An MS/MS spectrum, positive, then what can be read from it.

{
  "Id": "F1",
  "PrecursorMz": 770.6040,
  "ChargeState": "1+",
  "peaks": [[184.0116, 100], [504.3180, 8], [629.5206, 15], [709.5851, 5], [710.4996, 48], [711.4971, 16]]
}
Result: Tentative composition C44H85NO7P+. This scan alone may not settle the call. Elutes at 21.6 min.

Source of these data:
Organism or sample type: Homo sapiens
Acquired on: LTQ Velos ETD
Clinical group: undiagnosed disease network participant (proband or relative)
Material: blood plasma
Method: LC-MS/MS lipidomics, positive mode
Data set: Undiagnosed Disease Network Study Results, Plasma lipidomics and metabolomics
